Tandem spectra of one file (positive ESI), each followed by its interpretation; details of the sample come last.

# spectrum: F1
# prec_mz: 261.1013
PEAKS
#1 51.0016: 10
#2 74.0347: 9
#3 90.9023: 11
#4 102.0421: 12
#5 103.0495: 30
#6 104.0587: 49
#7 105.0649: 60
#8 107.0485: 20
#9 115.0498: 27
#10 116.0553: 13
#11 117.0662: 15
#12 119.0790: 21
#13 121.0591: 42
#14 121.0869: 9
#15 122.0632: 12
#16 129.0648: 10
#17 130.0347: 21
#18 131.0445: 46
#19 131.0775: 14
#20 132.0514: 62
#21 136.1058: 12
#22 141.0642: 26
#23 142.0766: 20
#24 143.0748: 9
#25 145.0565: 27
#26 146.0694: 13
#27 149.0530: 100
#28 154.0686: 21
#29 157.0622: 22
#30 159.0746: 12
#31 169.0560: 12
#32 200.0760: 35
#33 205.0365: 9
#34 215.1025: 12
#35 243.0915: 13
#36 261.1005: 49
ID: Precursor loses H2O to 243.0915. Fragments with one fitting formula: 105.0649 C3H9N2O2+, 103.0495 C3H7N2O2+. RT = 323 s

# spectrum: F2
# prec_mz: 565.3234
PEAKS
#1 124.0736: 10 "C5H11NNaO+"
#2 126.0889: 12 "C5H13NNaO+"
#3 168.0946: 14
#4 180.0968: 29
#5 216.0541: 10
#6 220.1255: 10
#7 243.1384: 9 "C16H19O2+"
#8 255.1425: 19
#9 256.1311: 12
#10 264.1084: 11
#11 275.0783: 10 "C15H12N2NaO2+"
#12 286.1554: 10 "C19H21NNa+"
#13 287.1653: 9 "C18H23O3+"
#14 297.1504: 10
#15 299.1674: 26
#16 300.1766: 20 "C13H27NNaO5+"
#17 301.1806: 10 "C19H25O3+"
#18 308.1165: 12
#19 315.1575: 49
#20 316.1652: 23 "C20H23NNaO+"
#21 329.1809: 16 "C17H26N2NaO3+"
#22 380.1946: 12
#23 394.2007: 11
#24 404.1226: 10
#25 413.2513: 10
#26 422.2317: 100
#27 423.2372: 95
#28 424.2460: 39
#29 440.2383: 10
#30 440.2710: 10
#31 441.2509: 28 "C29H33N2O2+ loss of C2H13NaO4"
#32 472.2062: 10
#33 547.3121: 61 "C31H44N2NaO5+ loss of H2O"
#34 548.3153: 15
#35 563.3493: 20
#36 565.3199: 12 "C31H46N2NaO6+ (precursor)"
ID: Best ion formula, uncertain: C31H46N2NaO6+. This ion alone may not settle the call. RT = 343 s

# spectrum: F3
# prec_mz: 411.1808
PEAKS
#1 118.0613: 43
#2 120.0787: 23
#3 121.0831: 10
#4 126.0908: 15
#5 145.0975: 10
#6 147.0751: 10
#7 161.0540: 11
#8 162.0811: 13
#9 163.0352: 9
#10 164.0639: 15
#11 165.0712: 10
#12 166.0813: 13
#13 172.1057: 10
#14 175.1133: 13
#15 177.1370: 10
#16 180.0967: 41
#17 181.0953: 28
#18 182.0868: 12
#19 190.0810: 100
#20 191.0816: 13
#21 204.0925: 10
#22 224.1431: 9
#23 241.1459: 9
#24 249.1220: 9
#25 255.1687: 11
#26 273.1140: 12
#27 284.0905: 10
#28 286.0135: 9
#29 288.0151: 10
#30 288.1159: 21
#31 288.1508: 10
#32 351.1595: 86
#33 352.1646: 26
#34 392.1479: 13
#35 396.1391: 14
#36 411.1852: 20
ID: Precursor loses C2H4O2 to 351.1595. Fragments with one fitting formula: 147.0751 C5H11N2O3+. RT = 314 s

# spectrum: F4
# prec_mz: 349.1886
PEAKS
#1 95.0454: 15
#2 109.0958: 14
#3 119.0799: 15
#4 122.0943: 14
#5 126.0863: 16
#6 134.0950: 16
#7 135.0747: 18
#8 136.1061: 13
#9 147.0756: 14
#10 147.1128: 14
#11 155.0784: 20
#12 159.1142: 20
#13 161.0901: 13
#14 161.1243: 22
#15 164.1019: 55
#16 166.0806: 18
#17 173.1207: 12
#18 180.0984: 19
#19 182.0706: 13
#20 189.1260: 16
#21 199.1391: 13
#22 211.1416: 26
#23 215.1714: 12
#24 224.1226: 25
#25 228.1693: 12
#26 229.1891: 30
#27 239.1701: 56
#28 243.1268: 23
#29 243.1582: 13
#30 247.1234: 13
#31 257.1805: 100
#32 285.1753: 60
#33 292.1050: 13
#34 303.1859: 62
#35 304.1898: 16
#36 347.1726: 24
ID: Fragments with one fitting formula: 119.0799 C4H11N2O2+. Tentative formulas, best first: C14H29N4O4S+ (83% of fragment height). RT = 328 s

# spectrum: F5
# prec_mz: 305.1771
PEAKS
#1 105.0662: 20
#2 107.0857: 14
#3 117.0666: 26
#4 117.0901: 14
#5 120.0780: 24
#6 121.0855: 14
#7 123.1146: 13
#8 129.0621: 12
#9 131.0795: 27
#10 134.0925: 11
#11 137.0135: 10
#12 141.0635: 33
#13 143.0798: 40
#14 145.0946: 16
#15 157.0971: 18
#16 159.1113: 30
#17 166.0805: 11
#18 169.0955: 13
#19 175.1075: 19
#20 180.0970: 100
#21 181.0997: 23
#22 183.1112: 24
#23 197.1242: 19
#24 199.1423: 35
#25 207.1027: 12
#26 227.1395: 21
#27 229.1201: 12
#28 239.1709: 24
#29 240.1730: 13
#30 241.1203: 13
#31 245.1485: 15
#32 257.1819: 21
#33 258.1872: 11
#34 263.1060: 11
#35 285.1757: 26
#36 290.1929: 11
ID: Fragments with one fitting formula: 121.0855 C5H13O3+, 107.0857 C8H11+. RT = 329 s

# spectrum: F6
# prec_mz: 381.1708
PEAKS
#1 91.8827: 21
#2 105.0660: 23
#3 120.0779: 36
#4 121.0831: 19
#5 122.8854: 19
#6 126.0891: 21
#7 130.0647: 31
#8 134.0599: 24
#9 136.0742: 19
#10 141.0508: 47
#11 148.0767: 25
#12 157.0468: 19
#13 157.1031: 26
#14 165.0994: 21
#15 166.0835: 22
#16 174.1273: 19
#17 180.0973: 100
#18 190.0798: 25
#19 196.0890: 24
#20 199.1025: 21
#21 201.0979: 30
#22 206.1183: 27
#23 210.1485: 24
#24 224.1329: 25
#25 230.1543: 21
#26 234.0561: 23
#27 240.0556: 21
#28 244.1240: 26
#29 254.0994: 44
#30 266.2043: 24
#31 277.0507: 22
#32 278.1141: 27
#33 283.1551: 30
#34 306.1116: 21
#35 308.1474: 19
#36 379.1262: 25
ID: Fragments with one fitting formula: 174.1273 C12H16N+, 130.0647 C9H8N+. RT = 313 s

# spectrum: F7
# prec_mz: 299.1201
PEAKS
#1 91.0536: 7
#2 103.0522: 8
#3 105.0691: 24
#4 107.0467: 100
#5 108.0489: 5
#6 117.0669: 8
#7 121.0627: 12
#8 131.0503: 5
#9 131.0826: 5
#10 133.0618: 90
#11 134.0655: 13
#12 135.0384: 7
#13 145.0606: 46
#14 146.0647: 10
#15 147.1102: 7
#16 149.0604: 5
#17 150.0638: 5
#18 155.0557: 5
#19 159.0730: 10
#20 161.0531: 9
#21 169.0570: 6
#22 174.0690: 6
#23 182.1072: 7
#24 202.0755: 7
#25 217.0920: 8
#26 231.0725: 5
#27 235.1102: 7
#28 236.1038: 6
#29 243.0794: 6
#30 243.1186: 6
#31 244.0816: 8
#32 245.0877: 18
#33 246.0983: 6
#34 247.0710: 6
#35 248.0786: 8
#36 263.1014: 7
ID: Best ion formula, uncertain: C20H20K+. This ion alone may not settle the call. Some main peaks are unassigned, so the spectrum may be mixed. RT = 362 s

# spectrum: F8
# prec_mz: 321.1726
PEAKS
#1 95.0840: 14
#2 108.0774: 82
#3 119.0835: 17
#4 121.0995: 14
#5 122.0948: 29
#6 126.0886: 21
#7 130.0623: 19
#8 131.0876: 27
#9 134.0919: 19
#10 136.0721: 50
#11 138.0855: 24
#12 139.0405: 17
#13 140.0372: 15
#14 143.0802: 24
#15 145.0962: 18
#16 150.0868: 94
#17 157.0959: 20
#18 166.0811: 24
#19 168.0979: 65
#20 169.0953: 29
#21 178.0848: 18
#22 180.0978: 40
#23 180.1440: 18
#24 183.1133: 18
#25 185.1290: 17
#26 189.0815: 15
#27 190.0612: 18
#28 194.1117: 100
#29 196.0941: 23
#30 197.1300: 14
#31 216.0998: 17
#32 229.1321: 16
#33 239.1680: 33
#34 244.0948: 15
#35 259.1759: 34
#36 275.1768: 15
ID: Unknown. RT = 308 s

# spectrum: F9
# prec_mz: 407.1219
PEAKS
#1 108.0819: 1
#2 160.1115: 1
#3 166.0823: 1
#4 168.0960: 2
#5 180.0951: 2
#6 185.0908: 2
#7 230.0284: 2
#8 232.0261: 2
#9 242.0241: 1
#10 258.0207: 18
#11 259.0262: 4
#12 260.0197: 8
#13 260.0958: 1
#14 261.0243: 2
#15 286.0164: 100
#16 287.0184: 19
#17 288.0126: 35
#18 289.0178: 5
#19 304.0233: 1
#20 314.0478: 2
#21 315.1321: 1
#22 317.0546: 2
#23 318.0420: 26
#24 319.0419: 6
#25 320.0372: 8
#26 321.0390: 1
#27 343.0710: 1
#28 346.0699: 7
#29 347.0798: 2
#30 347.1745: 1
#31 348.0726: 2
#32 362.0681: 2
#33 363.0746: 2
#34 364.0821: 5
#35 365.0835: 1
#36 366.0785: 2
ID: Best ion formula, uncertain: C14H23N4O8S+. RT = 325 s

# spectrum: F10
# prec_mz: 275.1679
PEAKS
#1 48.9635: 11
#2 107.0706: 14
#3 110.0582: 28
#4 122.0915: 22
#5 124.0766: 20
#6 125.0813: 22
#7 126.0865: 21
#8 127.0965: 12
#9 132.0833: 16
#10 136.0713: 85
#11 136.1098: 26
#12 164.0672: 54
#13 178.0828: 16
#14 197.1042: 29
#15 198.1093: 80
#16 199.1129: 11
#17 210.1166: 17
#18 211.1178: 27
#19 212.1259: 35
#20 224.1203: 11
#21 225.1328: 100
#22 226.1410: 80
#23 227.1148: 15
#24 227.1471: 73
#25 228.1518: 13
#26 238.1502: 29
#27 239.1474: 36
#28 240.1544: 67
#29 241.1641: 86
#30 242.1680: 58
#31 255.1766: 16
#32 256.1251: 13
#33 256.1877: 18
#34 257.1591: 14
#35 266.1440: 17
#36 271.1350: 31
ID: Precursor loses 2 H2O to 239.1474. Fragments with one fitting formula: 107.0706 C4H11O3+. RT = 362 s

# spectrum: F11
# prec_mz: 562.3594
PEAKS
#1 120.0800: 17 "C8H10N+"
#2 130.0626: 11
#3 136.0756: 17 "C8H10NO+"
#4 157.1331: 16 "C8H17N2O+"
#5 166.0872: 44 "C9H12NO2+"
#6 168.1039: 14
#7 180.1010: 40 "C10H14NO2+"
#8 181.1032: 10
#9 185.1297: 20
#10 185.1646: 100 "C10H21N2O+"
#11 186.1690: 24
#12 199.1796: 9 "C11H23N2O+"
#13 213.1585: 81 "C11H21N2O2+"
#14 214.1582: 10 "C15H20N+"
#15 227.1726: 10
#16 229.0511: 10
#17 237.1228: 26 "C12H17N2O3+"
#18 246.0708: 9 "C8H12N3O6+"
#19 259.1216: 9 "C18H15N2+"
#20 268.1326: 14 "C17H18NO2+"
#21 270.1302: 11
#22 271.1414: 21
#23 272.1525: 10
#24 298.2078: 9 "C10H28N5O5+"
#25 323.1625: 12
#26 324.1677: 10 "C14H22N5O4+"
#27 326.2437: 36 "C17H32N3O3+"
#28 349.0977: 9
#29 350.1437: 9 "C15H20N5O5+"
#30 350.2062: 9 "C18H28N3O4+"
#31 367.6522: 9
#32 397.2727: 16 "C26H37O3+ loss of C3H11N5O3"
#33 407.1605: 22
#34 475.2181: 9
#35 543.2626: 13
#36 560.3012: 13
ID: Best ion formula, uncertain: C29H48N5O6+. RT = 303 s.
Candidates for C29H47N5O6 [M+H]+, with the chance of each: CCC(C)C(NC(=O)C(C)NC(=O)C(N)Cc1ccccc1)C(=O)NC(CC(C)C)C(=O)NC(C(=O)O)C(C)C 0.07 | CCC(C)C(NC(=O)C(C)NC(=O)C(CC(C)C)NC(=O)C(N)C(C)C)C(=O)NC(Cc1ccccc1)C(=O)O (in silico) 0.05 | CCC(C)C(NC(=O)C(C)N)C(=O)NC(CC(C)C)C(=O)NC(C(=O)NC(Cc1ccccc1)C(=O)O)C(C)C (in silico) 0.03 | other 0.85

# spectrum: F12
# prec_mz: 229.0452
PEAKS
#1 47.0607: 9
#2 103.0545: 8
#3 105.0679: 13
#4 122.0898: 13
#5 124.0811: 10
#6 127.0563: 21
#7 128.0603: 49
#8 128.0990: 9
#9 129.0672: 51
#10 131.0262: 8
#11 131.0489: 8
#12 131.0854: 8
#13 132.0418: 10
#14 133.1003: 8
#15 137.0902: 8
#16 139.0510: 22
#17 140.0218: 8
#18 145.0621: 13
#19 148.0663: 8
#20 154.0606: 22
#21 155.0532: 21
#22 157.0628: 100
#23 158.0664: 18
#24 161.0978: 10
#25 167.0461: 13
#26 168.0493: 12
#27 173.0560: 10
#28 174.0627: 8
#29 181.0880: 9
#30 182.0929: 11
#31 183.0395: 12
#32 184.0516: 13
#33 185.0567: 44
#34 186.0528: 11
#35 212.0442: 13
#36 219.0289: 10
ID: Precursor loses CH2O2 to 183.0395. Fragments with one fitting formula: 103.0545 C8H7+. RT = 306 s

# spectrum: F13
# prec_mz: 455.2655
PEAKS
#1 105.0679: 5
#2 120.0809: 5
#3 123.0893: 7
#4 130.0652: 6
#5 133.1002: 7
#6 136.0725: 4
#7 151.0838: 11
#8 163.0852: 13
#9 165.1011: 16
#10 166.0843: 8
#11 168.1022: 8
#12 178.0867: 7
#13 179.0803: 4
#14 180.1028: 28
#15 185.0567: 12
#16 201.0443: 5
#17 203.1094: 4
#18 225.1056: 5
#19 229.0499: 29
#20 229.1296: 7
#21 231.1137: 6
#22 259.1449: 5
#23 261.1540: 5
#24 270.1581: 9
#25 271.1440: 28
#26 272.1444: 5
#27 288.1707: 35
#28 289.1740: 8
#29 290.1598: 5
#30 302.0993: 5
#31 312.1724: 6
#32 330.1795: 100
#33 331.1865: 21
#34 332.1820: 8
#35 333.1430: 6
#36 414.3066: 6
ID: Fragments with one fitting formula: 130.0652 C9H8N+. Tentative formulas, best first: C25H35N4O4+ (90% of fragment height). RT = 302 s

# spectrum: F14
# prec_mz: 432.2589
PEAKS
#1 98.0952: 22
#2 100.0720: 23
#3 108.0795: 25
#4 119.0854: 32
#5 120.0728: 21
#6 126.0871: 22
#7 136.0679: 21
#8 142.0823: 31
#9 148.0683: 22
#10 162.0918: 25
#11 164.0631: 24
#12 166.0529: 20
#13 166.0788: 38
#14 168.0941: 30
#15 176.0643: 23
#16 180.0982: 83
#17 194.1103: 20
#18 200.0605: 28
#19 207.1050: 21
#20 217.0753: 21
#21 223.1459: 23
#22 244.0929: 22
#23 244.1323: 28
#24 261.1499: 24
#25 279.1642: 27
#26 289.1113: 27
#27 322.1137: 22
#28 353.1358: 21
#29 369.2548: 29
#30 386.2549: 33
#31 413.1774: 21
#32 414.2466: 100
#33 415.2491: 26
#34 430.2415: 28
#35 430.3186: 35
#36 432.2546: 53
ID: Precursor loses H2O to 414.2466, CH2O2 to 386.2549. Fragments with one fitting formula: 119.0854 C9H11+, 98.0952 C6H12N+. RT = 316 s

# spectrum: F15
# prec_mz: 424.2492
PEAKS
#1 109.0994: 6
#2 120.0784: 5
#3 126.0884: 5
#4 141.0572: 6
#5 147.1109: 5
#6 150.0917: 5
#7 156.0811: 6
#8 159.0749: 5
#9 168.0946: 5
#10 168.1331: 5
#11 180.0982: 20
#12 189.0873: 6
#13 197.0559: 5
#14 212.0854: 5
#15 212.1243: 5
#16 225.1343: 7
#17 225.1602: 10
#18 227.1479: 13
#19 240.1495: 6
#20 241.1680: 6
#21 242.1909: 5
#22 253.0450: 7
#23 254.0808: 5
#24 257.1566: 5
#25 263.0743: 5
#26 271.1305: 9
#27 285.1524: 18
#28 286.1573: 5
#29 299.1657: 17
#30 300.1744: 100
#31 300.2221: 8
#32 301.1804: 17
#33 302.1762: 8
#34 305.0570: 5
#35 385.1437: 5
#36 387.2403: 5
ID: Fragments with one fitting formula: 156.0811 C11H10N+, 150.0917 C9H12NO+. RT = 352 s

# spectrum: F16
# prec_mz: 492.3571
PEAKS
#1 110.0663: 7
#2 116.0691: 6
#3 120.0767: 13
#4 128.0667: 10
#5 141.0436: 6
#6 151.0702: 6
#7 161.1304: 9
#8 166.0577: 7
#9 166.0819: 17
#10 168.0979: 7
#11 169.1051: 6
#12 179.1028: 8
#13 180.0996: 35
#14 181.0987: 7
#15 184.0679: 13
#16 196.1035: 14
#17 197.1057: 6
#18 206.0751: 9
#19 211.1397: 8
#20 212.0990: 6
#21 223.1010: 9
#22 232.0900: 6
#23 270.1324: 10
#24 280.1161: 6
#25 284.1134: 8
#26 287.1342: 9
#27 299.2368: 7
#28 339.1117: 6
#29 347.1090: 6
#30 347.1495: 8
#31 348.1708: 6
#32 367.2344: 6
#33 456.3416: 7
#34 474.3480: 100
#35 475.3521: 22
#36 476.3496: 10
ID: Precursor loses H2O to 474.3480. Fragments with one fitting formula: 116.0691 C5H10NO2+. RT = 311 s

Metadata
Listed for the study as a whole: Homo sapiens, Rattus norvegicus
Acquired on: maXis
Preparation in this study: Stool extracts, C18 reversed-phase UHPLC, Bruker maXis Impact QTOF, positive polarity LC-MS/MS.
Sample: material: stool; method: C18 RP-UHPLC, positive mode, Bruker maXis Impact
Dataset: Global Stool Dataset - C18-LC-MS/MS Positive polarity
